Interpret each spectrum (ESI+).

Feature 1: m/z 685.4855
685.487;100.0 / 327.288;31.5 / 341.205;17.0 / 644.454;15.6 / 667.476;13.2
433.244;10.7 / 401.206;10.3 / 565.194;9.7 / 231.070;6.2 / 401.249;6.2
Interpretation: Mass differences fit H2O to 667.476. No formula scored well. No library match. Eluted at 3.3 min.

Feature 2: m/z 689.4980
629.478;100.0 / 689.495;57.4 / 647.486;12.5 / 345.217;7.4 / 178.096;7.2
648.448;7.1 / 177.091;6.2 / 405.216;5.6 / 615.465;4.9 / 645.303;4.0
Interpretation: Mass differences fit C2H2O to 647.486, C2H4O2 to 629.478. No formula scored well. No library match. Eluted at 3.3 min.

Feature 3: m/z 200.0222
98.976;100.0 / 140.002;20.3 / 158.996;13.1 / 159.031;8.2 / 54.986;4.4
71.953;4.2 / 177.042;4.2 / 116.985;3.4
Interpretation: Probably not a sample metabolite as such: calcium adduct ion, CaC6H10NO4+. Confidence 0.80. Eluted at 3.6 min.

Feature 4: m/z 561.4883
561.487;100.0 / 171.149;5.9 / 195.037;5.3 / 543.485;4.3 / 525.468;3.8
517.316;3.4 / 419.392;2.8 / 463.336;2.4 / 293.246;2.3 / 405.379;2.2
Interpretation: Mass differences fit 2 H2O to 525.468. Ion formula probably C36H65O4+. This spectrum alone may not be enough to confirm it. Eluted at 4.2 min.

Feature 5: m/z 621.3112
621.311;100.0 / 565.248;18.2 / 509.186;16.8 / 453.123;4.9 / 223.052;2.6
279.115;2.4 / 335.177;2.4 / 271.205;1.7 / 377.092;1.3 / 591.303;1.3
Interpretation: Mass differences fit C4H8 to 565.248. Main product ions: 565.248 C29H43O7P2+, 509.186 C25H35O7P2+, 453.123 C21H27O7P2+. Ion formula probably C33H51O7P2+. Confidence 0.62. Eluted at 5.0 min.
Candidates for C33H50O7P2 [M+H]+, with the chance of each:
  CC(C)(C)c1ccc(OP2OCC3(CO2)COP(=O)(Oc2ccc(C(C)(C)C)cc2C(C)(C)C)OC3)c(C(C)(C)C)c1 (39%)
  not listed (61%)

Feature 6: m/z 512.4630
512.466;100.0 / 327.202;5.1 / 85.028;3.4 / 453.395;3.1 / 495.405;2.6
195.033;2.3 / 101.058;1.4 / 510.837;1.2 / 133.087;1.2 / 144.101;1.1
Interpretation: Main product ions: 453.395 C28H53O4+, 85.028 C4H5O2+. Ion formula probably C31H62NO4+. Eluted at 5.4 min.

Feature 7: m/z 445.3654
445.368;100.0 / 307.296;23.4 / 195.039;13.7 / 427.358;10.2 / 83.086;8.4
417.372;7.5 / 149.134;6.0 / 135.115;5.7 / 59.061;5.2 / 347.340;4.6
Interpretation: Mass differences fit H2O to 427.358, CO to 417.372. Ion formula probably C29H49O3+. This spectrum alone may not be enough to confirm it. Eluted at 8.0 min.

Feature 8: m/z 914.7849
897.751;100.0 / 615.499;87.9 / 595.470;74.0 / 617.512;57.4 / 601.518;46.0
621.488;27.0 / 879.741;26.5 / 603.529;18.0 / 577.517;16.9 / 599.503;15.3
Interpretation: Main product ions: 897.751 C57H101O7+, 617.512 C39H69O5+, 615.499 C39H67O5+. Ion formula probably C57H104NO7+. Eluted at 9.5 min.

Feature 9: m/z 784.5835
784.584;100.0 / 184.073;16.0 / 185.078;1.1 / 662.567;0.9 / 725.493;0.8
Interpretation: Likely formula C44H82NO8P ([M+H]+, ion C44H83NO8P+). Likely class: Glycerophospholipids. Confidence 0.84. Eluted at 9.7 min.

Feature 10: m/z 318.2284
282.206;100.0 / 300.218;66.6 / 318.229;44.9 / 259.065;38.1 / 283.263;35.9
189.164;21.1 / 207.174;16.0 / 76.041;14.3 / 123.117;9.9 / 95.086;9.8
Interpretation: Mass differences fit H2O to 300.218, 2 H2O to 282.206. Fragment formulas: 300.218 C16H30NO4+, 282.206 C16H28NO3+, 189.164 C14H21+. Ion formula probably C16H32NO5+. Confidence 0.58. Eluted at 12.8 min.

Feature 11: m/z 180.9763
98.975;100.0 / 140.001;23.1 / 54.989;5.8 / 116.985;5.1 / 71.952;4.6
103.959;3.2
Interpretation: Likely inorganic or metal-containing ion. Confidence 0.80. Eluted at 18.1 min.

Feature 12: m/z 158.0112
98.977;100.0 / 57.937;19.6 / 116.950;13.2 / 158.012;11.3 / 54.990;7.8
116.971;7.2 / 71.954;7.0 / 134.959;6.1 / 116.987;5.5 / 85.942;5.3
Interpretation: Likely inorganic or metal-containing ion. Confidence 0.80. Eluted at 19.5 min.

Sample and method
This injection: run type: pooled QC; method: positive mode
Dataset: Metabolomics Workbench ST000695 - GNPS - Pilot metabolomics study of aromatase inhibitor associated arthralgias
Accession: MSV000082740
